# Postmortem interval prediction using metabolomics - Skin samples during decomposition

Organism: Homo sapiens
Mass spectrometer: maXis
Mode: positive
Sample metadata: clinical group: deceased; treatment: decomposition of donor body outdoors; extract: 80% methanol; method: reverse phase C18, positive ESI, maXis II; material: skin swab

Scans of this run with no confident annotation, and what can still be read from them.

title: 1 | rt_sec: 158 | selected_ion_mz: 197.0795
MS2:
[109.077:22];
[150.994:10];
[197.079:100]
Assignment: Best ion formula, uncertain: C10H13O4+. This scan alone may not settle the call.

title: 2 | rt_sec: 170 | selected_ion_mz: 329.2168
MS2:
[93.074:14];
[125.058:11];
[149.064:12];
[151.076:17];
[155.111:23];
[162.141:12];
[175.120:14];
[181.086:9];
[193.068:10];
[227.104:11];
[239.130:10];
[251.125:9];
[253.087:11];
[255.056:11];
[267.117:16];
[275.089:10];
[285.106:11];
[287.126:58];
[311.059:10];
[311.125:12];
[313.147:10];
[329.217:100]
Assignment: Best ion formula, uncertain: C15H29N4O4+. The call may need more than this one scan. Some main peaks are unassigned, so the spectrum may be mixed.

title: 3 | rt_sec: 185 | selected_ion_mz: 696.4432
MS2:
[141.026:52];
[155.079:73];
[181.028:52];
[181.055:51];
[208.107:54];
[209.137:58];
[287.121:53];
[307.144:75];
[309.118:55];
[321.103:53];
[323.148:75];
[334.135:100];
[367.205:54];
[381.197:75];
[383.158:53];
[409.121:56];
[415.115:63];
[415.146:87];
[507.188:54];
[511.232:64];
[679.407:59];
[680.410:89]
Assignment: Best ion formula, uncertain: C30H66NO16+. This scan alone may not settle the call. Confidence 0.71.
Annotated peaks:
  680.410 C29H62NO16+ (CH4 lost)
  679.407 C30H63O16+ (NH3 lost)
  367.205 C27H27O+
  334.135 C10H24NO11+
  323.148 C17H23O6+
  321.103 C9H21O12+
  309.118 C12H21O9+
  209.137 C9H21O5+

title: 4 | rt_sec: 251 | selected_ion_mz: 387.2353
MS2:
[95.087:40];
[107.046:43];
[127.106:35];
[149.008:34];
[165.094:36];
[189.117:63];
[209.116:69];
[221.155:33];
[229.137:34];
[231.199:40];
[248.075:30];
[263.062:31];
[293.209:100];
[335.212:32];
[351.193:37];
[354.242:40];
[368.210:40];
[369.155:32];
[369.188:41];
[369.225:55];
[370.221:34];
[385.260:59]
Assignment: Best ion formula, uncertain: C20H35O7+. Another ion of the same compound would help confirm this.

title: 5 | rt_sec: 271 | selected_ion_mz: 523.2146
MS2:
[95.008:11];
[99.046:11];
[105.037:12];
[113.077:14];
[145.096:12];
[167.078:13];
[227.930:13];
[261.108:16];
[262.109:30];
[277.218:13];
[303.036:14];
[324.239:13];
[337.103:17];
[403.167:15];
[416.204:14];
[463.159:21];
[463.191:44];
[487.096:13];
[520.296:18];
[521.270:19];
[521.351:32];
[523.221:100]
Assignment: Possibly a dimer of the ion at 262.109. Precursor loses C2H4O2 to 463.191. By mass alone: 99.046 C5H7O2+. No confident formula. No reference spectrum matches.

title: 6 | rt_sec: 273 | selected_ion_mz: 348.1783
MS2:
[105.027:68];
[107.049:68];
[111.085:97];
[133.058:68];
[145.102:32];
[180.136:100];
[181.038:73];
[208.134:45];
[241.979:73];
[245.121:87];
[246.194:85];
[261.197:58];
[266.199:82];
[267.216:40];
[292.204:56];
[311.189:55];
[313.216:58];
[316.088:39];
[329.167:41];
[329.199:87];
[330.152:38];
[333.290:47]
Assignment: Precursor loses C8H13NO5 to 145.102. By mass alone: 145.102 C11H13+. No confident formula. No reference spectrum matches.

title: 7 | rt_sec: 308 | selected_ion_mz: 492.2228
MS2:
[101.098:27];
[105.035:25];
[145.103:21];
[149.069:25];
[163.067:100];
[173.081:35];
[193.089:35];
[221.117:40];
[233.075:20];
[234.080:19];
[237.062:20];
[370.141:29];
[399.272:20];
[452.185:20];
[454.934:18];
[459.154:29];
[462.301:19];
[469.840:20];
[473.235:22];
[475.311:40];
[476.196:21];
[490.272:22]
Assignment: Best ion formula, uncertain: C25H34NO9+. Another ion of the same compound would help confirm this.

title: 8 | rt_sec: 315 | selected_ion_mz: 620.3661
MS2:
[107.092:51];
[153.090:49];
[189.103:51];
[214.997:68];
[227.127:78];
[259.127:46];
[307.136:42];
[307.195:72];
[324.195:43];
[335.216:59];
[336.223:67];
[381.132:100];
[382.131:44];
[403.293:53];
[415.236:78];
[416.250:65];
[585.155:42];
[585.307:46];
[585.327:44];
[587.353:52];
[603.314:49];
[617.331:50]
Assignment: Ion formula C30H54NO12+; adduct and structure open. This scan alone may not settle the call.

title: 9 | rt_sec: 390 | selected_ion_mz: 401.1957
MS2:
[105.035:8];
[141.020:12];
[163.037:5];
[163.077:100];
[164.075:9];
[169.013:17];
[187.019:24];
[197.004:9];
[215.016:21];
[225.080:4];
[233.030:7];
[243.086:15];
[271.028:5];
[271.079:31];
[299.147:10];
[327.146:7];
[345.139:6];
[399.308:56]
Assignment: C23H29O6+; most likely C23H28O6 as [M+H]+. No structure assigned. This scan alone may not settle the call. Confidence 0.74.
Annotated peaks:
  299.147 C15H23O6+ (C8H6 lost)
  243.086 C11H15O6+ (C12H14 lost)
  169.013 C7H5O5+
  163.077 C10H11O2+
  163.037 C9H7O3+
  141.020 C6H5O4+
  105.035 C7H5O+
Candidates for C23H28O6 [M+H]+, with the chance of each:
  2-[2-(2-benzoyloxypropoxy)propoxy]propyl benzoate, CC(COC(=O)c1ccccc1)OCC(C)OCC(C)OC(=O)c1ccccc1: 0.11
  other: 0.89

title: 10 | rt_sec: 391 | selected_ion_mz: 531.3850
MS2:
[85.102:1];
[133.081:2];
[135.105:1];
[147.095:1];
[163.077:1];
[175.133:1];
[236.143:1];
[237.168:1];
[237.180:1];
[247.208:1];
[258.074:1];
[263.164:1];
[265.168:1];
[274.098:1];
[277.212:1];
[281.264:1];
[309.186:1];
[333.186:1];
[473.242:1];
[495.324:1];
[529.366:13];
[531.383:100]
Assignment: Best ion formula, uncertain: C27H56NaO8+. Another ion of the same compound would help confirm this.
